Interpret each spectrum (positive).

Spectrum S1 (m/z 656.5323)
[639.4272,6]
[315.2885,11] C19H39O3+
[311.2940,11] C20H39O2+
[271.2629,16] C17H35O2+
[255.2316,16] C16H31O2+
[183.2101,11] C13H27+
[177.1123,15]
[161.1171,8] C8H17O3+
[133.1014,5] C10H13+
[133.0859,24]
[131.1068,9] C7H15O2+
[127.1481,8] C9H19+
[125.0958,7] C8H13O+
[121.1012,6] C9H13+
[119.0856,5] C9H11+
[117.0910,18] C6H13O2+
[113.1325,13] C8H17+
[111.1168,9] C8H15+
[109.1011,9] C8H13+
[107.0856,9] C8H11+
[99.1166,14] C7H15+
[97.1012,16] C7H13+
[95.0854,13] C7H11+
[93.0699,6] C7H9+
[89.0596,64]
[87.0440,21] C4H7O2+
[85.1011,70] C6H13+
[83.0855,13] C6H11+
[81.0698,11] C6H9+
[73.0647,15] C4H9O+
[71.0856,100] C5H11+
[69.0699,16] C5H9+
[67.0543,5] C5H7+
[59.0494,16] C3H7O+
[57.0702,98] C4H9+
[55.0545,8] C4H7+
Result: [M+NH4]+ of C34H70O10; a weak lead is CCCCCCCCCCCCCCCCOCCOCCOCCOCCOCCOCCOCCOCCOCCO or something close to it. Confidence 0.67. It comes off at 490 s.
Ranked candidates for C34H70O10 [M+NH4]+: 67% CCCCCCCCCCCCCCCCOCCOCCOCCOCCOCCOCCOCCOCCOCCO | 33% something else

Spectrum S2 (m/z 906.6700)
[889.6410,6]
[647.4815,5]
[343.3203,5] C21H43O3+
[311.2936,4] C20H39O2+
[299.2943,5] C19H39O2+
[283.2630,5] C18H35O2+
[227.1273,4]
[221.1379,4]
[184.0733,4]
[177.1121,22] C8H17O4+
[175.0965,4] C8H15O4+
[161.1172,4]
[133.0858,59] C6H13O3+
[131.0703,7] C6H11O3+
[130.0863,9]
[125.0959,4] C8H13O+
[117.0910,13] C6H13O2+
[111.1169,4]
[107.0856,5] C8H11+
[97.1011,8] C7H13+
[95.0854,4]
[93.0699,4] C7H9+
[89.0596,100] C4H9O2+
[87.0441,20] C4H7O2+
[85.1012,20] C6H13+
[83.0855,8] C6H11+
[81.0698,4]
[73.0647,10] C4H9O+
[71.0856,27] C5H11+
[69.0700,6] C5H9+
[67.0544,4]
Result: C45H96NO16+; most likely C45H92O16 as [M+NH4]+. No structure assigned. Class: Organooxygen compounds. Confidence 0.90. It comes off at 492 s.
Ranked candidates for C45H92O16 [M+NH4]+: 15% CCCCCCCCCCCCOCC(C)OCC(C)OCC(C)OCCOCCOCCOCCOCCOCCOCCOCCOCCOCCOCCOCCO (in silico) | 10% CCCCCCCCCCCCCCCOCCOCCOCCOCCOCCOCCOCCOCCOCCOCCOCCOCCOCCOCCOCCO | 75% something else

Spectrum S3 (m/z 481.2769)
[481.2753,100] C24H42NaO8+ precursor
[425.2133,4] C20H34NaO8+ (loss of C4H8)
[225.1116,8] C12H17O4+
[207.1015,10] C12H15O3+
[189.1118,10] C9H17O4+
[165.0910,3] C10H13O2+
[153.0906,4] C9H13O2+
[143.0702,4] C7H11O3+
[135.1165,6] C10H15+
[135.0806,4] C9H11O+
[133.0862,4] C6H13O3+
[125.0960,14] C8H13O+
[125.0596,8] C7H9O2+
[123.1167,4] C9H15+
[121.1010,7] C9H13+
[111.0804,5] C7H11O+
[109.1011,7] C8H13+
[109.0647,4] C7H9O+
[107.0856,9] C8H11+
[99.0441,5] C5H7O2+
[97.1012,13] C7H13+
[97.0647,7] C6H9O+
[95.0854,11] C7H11+
[95.0491,4] C6H7O+
[93.0699,5] C7H9+
[89.0596,9] C4H9O2+
[87.0439,5] C4H7O2+
[85.1012,9] C6H13+
[83.0854,13] C6H11+
[81.0699,14] C6H9+
[79.0543,3] C6H7+
[71.0856,12] C5H11+
[69.0700,8] C5H9+
[67.0543,6] C5H7+
[57.0701,16] C4H9+
[55.0545,6] C4H7+
Result: C24H42NaO8+; most likely C24H42O8 as [M+Na]+. No structure assigned. Class: Carboxylic acids and derivatives. This ion alone may not settle the call. Confidence 0.88. It comes off at 495 s.

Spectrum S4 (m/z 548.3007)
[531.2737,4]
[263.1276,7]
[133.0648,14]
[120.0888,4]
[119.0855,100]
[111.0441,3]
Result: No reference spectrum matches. Formula candidates: C33H42NO6+ 0.88. Assuming C33H42NO6+: peaks explained: 263.1276 C15H19O4+, 133.0648 C9H9O+, 119.0855 C9H11+. It comes off at 490 s.

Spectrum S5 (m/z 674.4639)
[640.4288,22]
[639.4251,100] C39H59O7+ (loss of H2O + NH3)
[527.2991,35]
[489.2480,21] C27H37O8+ (loss of C12H27N)
[471.2394,33]
[469.3284,22]
[451.3188,36]
[415.1735,34]
[323.1849,94] C18H27O5+
[311.2930,24]
[267.1226,91] C14H19O5+
[227.1264,41]
[189.1120,36] C9H17O4+
[163.1114,27] C11H15O+
[151.1112,21] C10H15O+
[147.1166,21] C11H15+
[139.0752,30] C8H11O2+
[137.1324,25] C10H17+
[133.1011,32] C10H13+
[133.0862,34]
[125.0961,48] C8H13O+
[123.1163,23] C9H15+
[121.1011,34] C9H13+
[119.0855,24] C9H11+
[109.1012,50] C8H13+
[107.0855,47] C8H11+
[97.1011,41] C7H13+
[95.0854,61] C7H11+
[93.0699,30] C7H9+
[89.0596,44]
[83.0855,33] C6H11+
[81.0699,49] C6H9+
[71.0856,27] C5H11+
[69.0700,30] C5H9+
[67.0542,33] C5H7+
[57.0701,27] C4H9+
Result: Ion formula probably C39H64NO8+. Confidence 0.58. It comes off at 489 s.

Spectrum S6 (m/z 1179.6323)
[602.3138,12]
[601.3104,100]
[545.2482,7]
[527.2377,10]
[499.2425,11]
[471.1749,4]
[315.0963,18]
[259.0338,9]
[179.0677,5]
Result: Ion formula C56H102NaO20P2+; adduct and structure open. This ion alone may not settle the call. Some main peaks are unassigned, so the spectrum may be mixed. It comes off at 493 s.

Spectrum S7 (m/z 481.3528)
[481.3517,82] C28H49O6+ precursor
[237.2211,12] C16H29O+
[227.1280,29] C12H19O4+
[225.1120,13] C12H17O4+
[207.1014,15] C12H15O3+
[189.1120,66] C9H17O4+
[153.0909,17] C9H13O2+
[149.1324,15] C11H17+
[135.1168,23] C10H15+
[135.0802,15] C9H11O+
[133.0859,27]
[125.0960,96] C8H13O+
[123.1169,18] C9H15+
[123.0805,11] C8H11O+
[121.1012,32] C9H13+
[119.0853,12] C9H11+
[111.0805,22] C7H11O+
[109.1010,30] C8H13+
[107.0856,34] C8H11+
[99.0441,12] C5H7O2+
[97.1012,100] C7H13+
[97.0650,15] C6H9O+
[95.0854,55] C7H11+
[95.0490,15] C6H7O+
[93.0699,32] C7H9+
[89.0596,56]
[87.0440,15] C4H7O2+
[85.1010,22] C6H13+
[83.0855,61] C6H11+
[81.0699,57] C6H9+
[79.0543,16] C6H7+
[71.0856,42] C5H11+
[69.0699,43] C5H9+
[67.0543,34] C5H7+
[57.0702,38] C4H9+
[55.0545,29] C4H7+
Result: Ion formula probably C28H49O6+. Confidence 0.81. It comes off at 489 s.

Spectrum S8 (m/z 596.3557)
[579.3313,11]
[505.2539,14]
[449.1936,33]
[393.1306,12]
[375.1204,20]
[319.0597,23]
[311.2951,15] C20H39O2+
[293.1146,12] C12H22O6P+
[262.9949,100] C8H8O8P+
[244.9839,25] C8H6O7P+
[237.0530,22] C8H14O6P+
[234.9996,44] C7H8O7P+
[219.0057,12] C7H8O6P+
[180.9897,93] C4H6O6P+
[162.9787,21] C4H4O5P+
[145.1014,11] C11H13+
[133.0857,15] C6H13O3+
[125.0961,13] C8H13O+
[121.1009,15] C9H13+
[119.0854,12] C9H11+
[117.0910,12] C6H13O2+
[109.1014,26] C8H13+
[107.0856,18] C8H11+
[97.1012,21] C7H13+
[95.0856,31] C7H11+
[93.0699,14] C7H9+
[89.0597,46] C4H9O2+
[87.0441,14] C4H7O2+
[85.1011,48] C6H13+
[83.0855,21] C6H11+
[81.0698,22] C6H9+
[71.0856,75] C5H11+
[69.0699,30] C5H9+
[59.0494,15] C3H7O+
[57.0702,75] C4H9+
[55.0546,11] C4H7+
Result: Ion formula probably C28H55NO10P+. This ion alone may not settle the call. Confidence 0.70. It comes off at 494 s.

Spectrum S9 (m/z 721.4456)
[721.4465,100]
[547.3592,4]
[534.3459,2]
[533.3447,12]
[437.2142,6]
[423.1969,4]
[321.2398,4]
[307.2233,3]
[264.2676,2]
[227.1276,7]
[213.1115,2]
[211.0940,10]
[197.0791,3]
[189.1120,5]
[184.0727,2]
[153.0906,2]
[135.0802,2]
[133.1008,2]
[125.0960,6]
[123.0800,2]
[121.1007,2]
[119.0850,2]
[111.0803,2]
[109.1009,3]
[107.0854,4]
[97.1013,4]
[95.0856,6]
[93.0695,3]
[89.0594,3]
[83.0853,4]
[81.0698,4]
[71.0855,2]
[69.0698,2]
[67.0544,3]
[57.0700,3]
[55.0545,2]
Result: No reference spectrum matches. No formula scored well. Small ions: 135.0802 C9H11O+, 133.1008 C10H13+, 125.0960 C8H13O+, 123.0800 C8H11O+, 121.1007 C9H13+, 119.0850 C9H11+, 111.0803 C7H11O+, 109.1009 C8H13+, 107.0854 C8H11+, 97.1013 C7H13+, 95.0856 C7H11+, 93.0695 C7H9+, 89.0594 C4H9O2+, 83.0853 C6H11+, 81.0698 C6H9+, 71.0855 C5H11+, 69.0698 C5H9+, 67.0544 C5H7+, 57.0700 C4H9+, 55.0545 C4H7+. Commonly read as 89.0594 (polyethylene glycol unit), though other structures fit. It comes off at 491 s.

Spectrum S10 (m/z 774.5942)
[774.5904,4] C39H84NO13+ precursor
[757.5678,3]
[343.3206,3]
[299.2944,5] C19H39O2+
[221.1383,3]
[177.1121,20] C8H17O4+
[175.0964,3]
[133.0858,56] C6H13O3+
[131.0703,3]
[130.0862,8]
[117.0909,10] C6H13O2+
[99.1168,3]
[97.1012,7] C7H13+
[89.0596,100] C4H9O2+
[87.0440,12] C4H7O2+
[85.1011,21] C6H13+
[83.0855,5] C6H11+
[73.0648,9] C4H9O+
[71.0856,30] C5H11+
[69.0700,4] C5H9+
[59.0493,3]
[57.0701,29] C4H9+
Result: C39H84NO13+; most likely C39H80O13 as [M+NH4]+. No structure assigned. Confidence 0.78. It comes off at 495 s.
Ranked candidates for C39H80O13 [M+NH4]+: 8% CCCCCCCCCCCCCCCOCCOCCOCCOCCOCCOCCOCCOCCOCCOCCOCCOCCO | 3% CCCCCCCCCCCCCOCC(C)OCC(C)OCCOCCOCCOCCOCCOCCOCCOCCOCCOCCO (in silico) | 3% CCCCCCCCCCCCOCC(C)OCC(C)OCC(C)OCCOCCOCCOCCOCCOCCOCCOCCOCCO (in silico) | 86% something else

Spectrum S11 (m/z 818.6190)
[818.6212,3] C41H88NO14+ precursor
[343.3205,4]
[299.2936,5] C19H39O2+
[221.1376,4] C10H21O5+
[184.0734,3]
[177.1121,21] C8H17O4+
[161.1173,3]
[133.0858,58] C6H13O3+
[131.0704,4] C6H11O3+
[130.0861,8]
[117.0909,10] C6H13O2+
[111.1166,4]
[107.0702,3]
[97.1012,7] C7H13+
[89.0596,100] C4H9O2+
[87.0440,14] C4H7O2+
[85.1011,21] C6H13+
[83.0855,5] C6H11+
[73.0648,9] C4H9O+
[71.0855,29] C5H11+
[69.0700,4] C5H9+
[57.0702,25] C4H9+
Result: [M+NH4]+ of C41H84O14; a weak lead is CCCCCCCCCCCCCCCOCCOCCOCCOCCOCCOCCOCCOCCOCCOCCOCCOCCOCCO or something close to it. Class: Organooxygen compounds. Confidence 0.50. It comes off at 494 s.
Ranked candidates for C41H84O14 [M+NH4]+: 50% CCCCCCCCCCCCCCCOCCOCCOCCOCCOCCOCCOCCOCCOCCOCCOCCOCCOCCO | 50% something else

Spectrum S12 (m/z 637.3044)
[637.3035,41] C33H51O8P2+ precursor
[582.2455,16]
[581.2422,100] C29H43O8P2+ (loss of C4H8)
[526.1830,7]
[525.1800,48] C25H35O8P2+ (loss of C8H16)
[469.1172,15] C21H27O8P2+ (loss of C12H24)
[413.0544,3]
[393.0859,28] C15H23O8P2+
[338.0270,3]
[337.0233,53] C11H15O8P2+
[239.0465,7] C11H12O4P+
[147.1167,17] C11H15+
[83.0491,14] C5H7O+
[59.0606,4]
[57.0701,24] C4H9+
Result: Ion formula probably C33H51O8P2+. Confidence 0.58. It comes off at 496 s.
Ranked candidates for C33H50O8P2 [M+H]+: 47% CC(C)(C)c1ccc(OP2(=O)OCC3(CO2)COP(=O)(Oc2ccc(C(C)(C)C)cc2C(C)(C)C)OC3)c(C(C)(C)C)c1 | 53% something else

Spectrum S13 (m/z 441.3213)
[441.3206,100] C25H45O6+ precursor
[423.3172,11]
[239.2348,6]
[185.0796,7]
[180.0642,6]
[161.1316,7] C12H17+
[159.1158,7] C12H15+
[149.1318,7] C11H17+
[147.1169,9] C11H15+
[147.0650,15] C6H11O4+
[137.1325,12] C10H17+
[135.1167,9] C10H15+
[133.1009,11] C10H13+
[129.0545,34] C6H9O3+
[125.0960,8] C8H13O+
[123.1168,14] C9H15+
[121.1009,13] C9H13+
[111.1163,6] C8H15+
[111.0440,36] C6H7O2+
[109.1011,31] C8H13+
[109.0647,9] C7H9O+
[107.0855,11] C8H11+
[101.0597,30] C5H9O2+
[97.1011,18] C7H13+
[95.0854,35] C7H11+
[93.0694,7] C7H9+
[89.0596,17]
[85.1012,22] C6H13+
[83.0854,25] C6H11+
[83.0490,12] C5H7O+
[81.0699,32] C6H9+
[71.0855,33] C5H11+
[69.0699,18] C5H9+
[67.0542,9] C5H7+
[57.0701,38] C4H9+
[55.0545,16] C4H7+
Result: Ion formula probably C25H45O6+. It comes off at 491 s.

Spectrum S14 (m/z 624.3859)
[579.3291,11] C28H52O10P+ (loss of C2H7N)
[523.2668,6] C24H44O10P+ (loss of C6H15N)
[505.2557,13]
[450.1963,3]
[449.1931,32]
[393.1308,9]
[375.1200,14]
[349.1772,5] C16H30O6P+
[319.0575,21] C12H16O8P+
[304.0216,7]
[293.1146,8] C12H22O6P+
[291.0628,4] C11H16O7P+
[275.0678,3]
[263.9987,4]
[262.9949,100] C8H8O8P+
[244.9844,18] C8H6O7P+
[237.0521,14] C8H14O6P+
[235.0000,35] C7H8O7P+
[222.0159,8] C6H9NO6P+
[219.0050,12] C7H8O6P+
[216.9893,6] C7H6O6P+
[199.0000,4]
[191.0101,4]
[180.9895,65] C4H6O6P+
[162.9789,9] C4H4O5P+
[152.9946,6] C3H6O5P+
[89.0597,3]
[57.0702,5] C4H9+
[55.0181,4]
Result: Ion formula probably C30H59NO10P+. Confidence 0.67. It comes off at 493 s.

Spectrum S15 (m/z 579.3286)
[449.1929,19] C20H34O9P+ (loss of C8H18O)
[393.1303,9] C16H26O9P+ (loss of C12H26O)
[375.1198,13]
[319.0572,23]
[304.0211,5]
[293.1144,8] C12H22O6P+
[291.0625,3]
[275.0678,3]
[263.9982,4]
[262.9948,100] C8H8O8P+
[244.9843,20] C8H6O7P+
[237.0519,17] C8H14O6P+
[234.9999,49] C7H8O7P+
[222.0159,6]
[219.0051,14] C7H8O6P+
[216.9892,9] C7H6O6P+
[207.0052,3]
[199.0000,4]
[191.0101,5] C6H8O5P+
[180.9894,76] C4H6O6P+
[162.9788,13] C4H4O5P+
[152.9945,11] C3H6O5P+
[145.0047,4]
[101.0232,3]
[57.0702,4]
[55.0181,4] C3H3O+
Result: Ion formula probably C28H52O10P+. Confidence 0.67. It comes off at 493 s.

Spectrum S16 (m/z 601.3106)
[601.3104,100] C28H51NaO10P+ precursor
[546.2520,1]
[545.2480,8] C24H43NaO10P+ (loss of C4H8)
[528.2410,2]
[527.2377,13] C24H41NaO9P+ (loss of C4H10O)
[501.2576,2] C23H43NaO8P+ (loss of C5H8O2)
[500.2452,2]
[499.2426,15] C23H41NaO8P+ (loss of C5H10O2)
[471.1746,6] C20H33NaO9P+ (loss of C8H18O)
[443.1797,5] C19H33NaO8P+ (loss of C9H18O2)
[427.1856,1]
[425.1690,2] C19H31NaO7P+ (loss of C9H20O3)
[397.1750,1]
[397.1016,1]
[371.1223,1]
[369.1068,2] C15H23NaO7P+
[356.1229,1]
[316.0998,2]
[315.0963,34] C12H21NaO6P+
[287.1012,2] C11H21NaO5P+
[259.0339,19] C8H13NaO6P+
[241.0232,1]
[215.0440,2] C7H13NaO4P+
[213.0284,4] C7H11NaO4P+
[179.0677,15] C8H12NaO3+
[177.0286,4] C4H11NaO4P+
Result: C28H51NaO10P+; most likely C28H51O10P as [M+Na]+. No structure assigned. Confidence 0.84. It comes off at 493 s.

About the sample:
Source given for the study: built environment
Acquired on: Q Exactive
Surface location: floor_addIfOfficeOrLab
Setting: office building
Extract: 50% ethanol
Method: C18 positive ESI Q Exactive Plus
Material: linoleum surface swab
Title: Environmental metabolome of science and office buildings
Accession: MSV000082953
